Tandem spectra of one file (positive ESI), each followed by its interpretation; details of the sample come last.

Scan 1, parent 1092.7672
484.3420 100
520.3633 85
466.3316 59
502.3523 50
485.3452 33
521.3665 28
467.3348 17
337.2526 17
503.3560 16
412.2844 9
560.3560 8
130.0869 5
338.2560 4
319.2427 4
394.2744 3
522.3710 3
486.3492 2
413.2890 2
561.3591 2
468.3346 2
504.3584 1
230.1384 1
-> C60H106N3O14+; most likely C30H51NO7 as [2M+NH4]+. No structure assigned. Another ion of the same compound would help confirm this. Confidence 0.76. Elutes at 8.1 min.
Fragment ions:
- 484.3420 = C30H46NO4+
- 466.3316 = C30H44NO3+
- 412.2844 = C26H38NO3+
- 337.2526 = C24H33O+
- 130.0869 = C6H12NO2+

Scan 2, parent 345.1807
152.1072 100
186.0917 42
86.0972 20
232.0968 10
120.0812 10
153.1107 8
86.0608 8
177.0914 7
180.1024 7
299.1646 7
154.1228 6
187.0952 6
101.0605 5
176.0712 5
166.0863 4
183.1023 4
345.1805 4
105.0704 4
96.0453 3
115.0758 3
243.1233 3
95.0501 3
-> C19H25N2O4+; most likely C19H24N2O4 as [M+H]+. No structure assigned. Confidence 0.81. Elutes at 8.1 min.
Fragment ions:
- 345.1805 = C19H25N2O4+ (precursor)
- 232.0968 = C13H14NO3+ (C6H11NO lost)
- 186.0917 = C12H12NO+ (C7H13NO3 lost)
- 180.1024 = C10H14NO2+ (C9H11NO2 lost)
- 177.0914 = C11H13O2+ (C8H12N2O2 lost)
- 176.0712 = C10H10NO2+ (C9H15NO2 lost)
- 166.0863 = C9H12NO2+ (C10H13NO2 lost)
- 154.1228 = C9H16NO+ (C10H9NO3 lost)
- 152.1072 = C9H14NO+ (C10H11NO3 lost)
- 120.0812 = C8H10N+
- 101.0605 = C5H9O2+
- 86.0972 = C5H12N+
- 86.0608 = C4H8NO+

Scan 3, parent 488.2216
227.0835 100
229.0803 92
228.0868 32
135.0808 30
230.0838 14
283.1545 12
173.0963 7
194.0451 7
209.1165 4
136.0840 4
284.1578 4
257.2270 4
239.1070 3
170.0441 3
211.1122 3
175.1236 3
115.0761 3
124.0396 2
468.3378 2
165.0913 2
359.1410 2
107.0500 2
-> Ranked ion formulas (unconfirmed): C25H34N3O5S+ (95% of fragment height). Small ions: 135.0808 C9H11O+. Elutes at 8.1 min.

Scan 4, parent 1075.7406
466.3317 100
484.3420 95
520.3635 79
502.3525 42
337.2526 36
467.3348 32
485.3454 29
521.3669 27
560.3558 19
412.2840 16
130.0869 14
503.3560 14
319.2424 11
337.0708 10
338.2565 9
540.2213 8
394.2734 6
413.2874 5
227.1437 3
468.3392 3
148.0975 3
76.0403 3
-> Tentative composition C60H103N2O14+. Another ion of the same compound would help confirm this. Confidence 0.83. Elutes at 8.1 min.
Fragment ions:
- 502.3525 = C30H48NO5+
- 484.3420 = C30H46NO4+
- 466.3317 = C30H44NO3+
- 412.2840 = C26H38NO3+
- 394.2734 = C26H36NO2+
- 337.2526 = C24H33O+
- 337.0708 = C19H13O6+
- 319.2424 = C24H31+
- 130.0869 = C6H12NO2+

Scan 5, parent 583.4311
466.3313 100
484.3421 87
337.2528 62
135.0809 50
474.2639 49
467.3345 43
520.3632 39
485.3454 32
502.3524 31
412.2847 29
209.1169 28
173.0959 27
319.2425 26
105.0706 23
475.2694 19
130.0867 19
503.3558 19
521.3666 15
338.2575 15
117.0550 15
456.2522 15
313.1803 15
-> Small ions: 135.0809 C9H11O+, 130.0867 C6H12NO2+, 117.0550 C5H9O3+, 105.0706 C8H9+. Elutes at 8.1 min.

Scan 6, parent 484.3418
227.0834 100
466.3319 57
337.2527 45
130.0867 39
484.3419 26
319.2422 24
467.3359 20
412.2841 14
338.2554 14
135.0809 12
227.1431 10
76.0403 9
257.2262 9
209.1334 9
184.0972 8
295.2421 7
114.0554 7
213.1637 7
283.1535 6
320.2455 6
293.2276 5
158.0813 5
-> Ranked ion formulas (unconfirmed): C23H51NO7P+ (85% of fragment height). If right, neutral C23H50NO7P, [M+H]+. Assuming C23H51NO7P+: assigned ions: 466.3319 C23H49NO6P+, 412.2841 C19H43NO6P+, 337.2527 C17H38O4P+, 257.2262 C19H29+, 227.1431 C16H19O+, 227.0834 C11H16O3P+, 213.1637 C16H21+, 209.1334 C16H17+, 184.0972 C9H14NO3+, 158.0813 C7H12NO3+, 135.0809 C9H11O+, 130.0867 C6H12NO2+, 114.0554 C5H8NO2+, 76.0403 C2H6NO2+. Neutral losses: H2O to 466.3319. Elutes at 8.1 min.

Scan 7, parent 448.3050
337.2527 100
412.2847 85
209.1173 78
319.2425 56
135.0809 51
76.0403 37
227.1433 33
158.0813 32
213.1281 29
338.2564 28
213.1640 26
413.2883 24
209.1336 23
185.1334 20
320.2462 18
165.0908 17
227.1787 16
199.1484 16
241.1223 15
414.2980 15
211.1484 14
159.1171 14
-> Likely glycocholic acid, CC(CCC(=O)NCC(=O)O)C1CCC2C3C(O)CC4CC(O)CCC4(C)C3CC(O)C12C or a close isomer (C26H43NO6, [M+H-H2O]+). Confidence 0.77. Elutes at 8.1 min.
Fragment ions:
- 412.2847 = C26H38NO3+ (2 H2O lost)
- 337.2527 = C24H33O+ (C2H9NO4 lost)
- 319.2425 = C24H31+ (C2H11NO5 lost)
- 241.1223 = C16H17O2+
- 227.1433 = C16H19O+
- 213.1640 = C16H21+
- 213.1281 = C15H17O+
- 211.1484 = C16H19+
- 209.1336 = C16H17+
- 209.1173 = C12H17O3+
- 199.1484 = C15H19+
- 185.1334 = C14H17+
- 165.0908 = C10H13O2+
- 159.1171 = C12H15+
- 158.0813 = C7H12NO3+
- 135.0809 = C9H11O+
- 76.0403 = C2H6NO2+

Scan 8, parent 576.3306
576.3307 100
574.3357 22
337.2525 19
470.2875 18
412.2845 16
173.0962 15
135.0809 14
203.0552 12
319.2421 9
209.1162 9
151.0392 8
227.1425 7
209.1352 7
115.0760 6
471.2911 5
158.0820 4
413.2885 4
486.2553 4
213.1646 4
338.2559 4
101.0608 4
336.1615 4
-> Small ions: 158.0820 C7H12NO3+, 135.0809 C9H11O+, 115.0760 C6H11O2+. Elutes at 8.1 min.

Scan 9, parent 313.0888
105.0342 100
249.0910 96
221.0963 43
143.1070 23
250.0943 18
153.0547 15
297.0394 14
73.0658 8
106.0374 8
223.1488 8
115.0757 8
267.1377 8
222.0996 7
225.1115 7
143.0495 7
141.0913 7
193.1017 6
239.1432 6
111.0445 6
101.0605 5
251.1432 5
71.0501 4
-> Ranked ion formulas (unconfirmed): C18H17O3S+ (69% of fragment height). Small ions: 143.1070 C8H15O2+, 115.0757 C6H11O2+, 111.0445 C6H7O2+, 73.0658 C4H9O+. Elutes at 8.1 min.

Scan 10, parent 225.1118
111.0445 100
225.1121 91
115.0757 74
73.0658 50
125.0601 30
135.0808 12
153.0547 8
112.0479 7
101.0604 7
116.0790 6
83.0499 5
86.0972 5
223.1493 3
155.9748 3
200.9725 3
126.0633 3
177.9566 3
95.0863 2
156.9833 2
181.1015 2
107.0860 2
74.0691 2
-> C12H17O4+; most likely C12H16O4 as [M+H]+. No structure assigned. Confidence 0.89. Elutes at 8.1 min.
Fragment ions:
- 225.1121 = C12H17O4+ (precursor)
- 153.0547 = C8H9O3+ (C4H8O lost)
- 135.0808 = C9H11O+ (C3H6O3 lost)
- 125.0601 = C7H9O2+ (C5H8O2 lost)
- 115.0757 = C6H11O2+ (C6H6O2 lost)
- 111.0445 = C6H7O2+ (C6H10O2 lost)
- 101.0604 = C5H9O2+ (C7H8O2 lost)
- 83.0499 = C5H7O+ (C7H10O3 lost)
- 73.0658 = C4H9O+ (C8H8O3 lost)

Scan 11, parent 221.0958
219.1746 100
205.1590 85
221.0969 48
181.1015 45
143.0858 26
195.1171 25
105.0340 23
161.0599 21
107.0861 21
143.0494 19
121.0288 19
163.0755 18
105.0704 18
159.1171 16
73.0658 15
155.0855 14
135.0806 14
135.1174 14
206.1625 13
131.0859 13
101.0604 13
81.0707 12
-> Tentative composition C16H13O+. May be an in-source fragment. Elutes at 8.1 min.

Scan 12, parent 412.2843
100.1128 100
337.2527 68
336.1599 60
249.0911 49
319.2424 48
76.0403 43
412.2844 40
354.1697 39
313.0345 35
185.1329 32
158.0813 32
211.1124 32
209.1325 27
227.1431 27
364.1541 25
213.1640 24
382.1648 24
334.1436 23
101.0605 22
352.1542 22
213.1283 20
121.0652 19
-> Tentative composition C26H38NO3+. May be an in-source fragment. Confidence 0.90. Elutes at 8.1 min.
Fragment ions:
- 412.2844 = C26H38NO3+ (precursor)
- 337.2527 = C24H33O+ (C2H5NO2 lost)
- 319.2424 = C24H31+ (C2H7NO3 lost)
- 227.1431 = C16H19O+ (C10H19NO2 lost)
- 213.1640 = C16H21+ (C10H17NO3 lost)
- 213.1283 = C15H17O+ (C11H21NO2 lost)
- 211.1124 = C15H15O+
- 209.1325 = C16H17+
- 185.1329 = C14H17+
- 158.0813 = C7H12NO3+
- 121.0652 = C8H9O+
- 101.0605 = C5H9O2+
- 100.1128 = C6H14N+
- 76.0403 = C2H6NO2+

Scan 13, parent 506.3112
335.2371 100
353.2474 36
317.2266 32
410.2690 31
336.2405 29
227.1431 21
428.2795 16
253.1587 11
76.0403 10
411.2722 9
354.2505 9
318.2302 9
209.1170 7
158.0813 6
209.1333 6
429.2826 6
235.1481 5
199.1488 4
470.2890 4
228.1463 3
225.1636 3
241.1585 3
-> C28H44NO7+; most likely C28H43NO7 as [M+H]+. No structure assigned. Elutes at 8.2 min.

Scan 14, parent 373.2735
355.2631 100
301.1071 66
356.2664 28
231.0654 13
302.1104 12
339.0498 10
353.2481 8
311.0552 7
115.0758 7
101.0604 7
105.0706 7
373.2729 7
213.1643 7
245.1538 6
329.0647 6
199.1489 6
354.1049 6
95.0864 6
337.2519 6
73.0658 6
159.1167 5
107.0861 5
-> The ion is C24H37O3+. Much of the strong signal is not assigned to this ion. Elutes at 8.2 min.

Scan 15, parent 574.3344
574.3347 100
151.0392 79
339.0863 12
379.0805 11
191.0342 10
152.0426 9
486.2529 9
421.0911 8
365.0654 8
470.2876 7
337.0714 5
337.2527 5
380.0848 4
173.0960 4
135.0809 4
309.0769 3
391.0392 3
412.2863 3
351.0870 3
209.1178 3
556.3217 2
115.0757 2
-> C30H49NNaO8+; most likely C30H49NO8 as [M+Na]+. No structure assigned. Another ion of the same compound would help confirm this. Confidence 0.71. Elutes at 8.2 min.
Fragment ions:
- 574.3347 = C30H49NNaO8+ (precursor)
- 470.2876 = C26H41NNaO5+ (C4H8O3 lost)
- 191.0342 = C10H7O4+
- 173.0960 = C12H13O+
- 151.0392 = C8H7O3+
- 135.0809 = C9H11O+

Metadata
Species: Fusarium fujikuroi
Mass spectrometer: Q Exactive
Sample metadata: medium: low-nitrogen ICI medium (6 mM NH4NO3); treatment: conditioned medium of R. solanacearum GMI1000 (ralsolamycin producer); material: culture extract
Study: Fusarium
